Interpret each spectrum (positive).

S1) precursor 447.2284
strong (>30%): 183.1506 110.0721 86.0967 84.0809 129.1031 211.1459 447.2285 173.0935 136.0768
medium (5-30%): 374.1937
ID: Small ions: 136.0768 C8H10NO+, 129.1031 C6H13N2O+, 86.0967 C5H12N+, 84.0809 C5H10N+. RT 2.3 min.

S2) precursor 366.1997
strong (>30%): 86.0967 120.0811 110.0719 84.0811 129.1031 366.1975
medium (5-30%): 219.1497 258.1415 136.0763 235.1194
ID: Small ions: 129.1031 C6H13N2O+, 120.0811 C8H10N+, 86.0967 C5H12N+, 84.0811 C5H10N+. RT 2.3 min.

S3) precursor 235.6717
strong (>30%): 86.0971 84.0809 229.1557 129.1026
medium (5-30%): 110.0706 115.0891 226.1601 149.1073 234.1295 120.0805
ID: Unassigned. RT 2.4 min.

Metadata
Sample origin: Eggerthella lenta
Instrument: maXis
Preparation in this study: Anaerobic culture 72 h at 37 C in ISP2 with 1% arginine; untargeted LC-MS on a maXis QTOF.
Run details: method: maXis; time: 72 h; medium: ISP2 with 1% arginine; strain: DSM11767; setting: anaerobic, 37 C
Study: UCSF E lenta cultures of 30 isolates
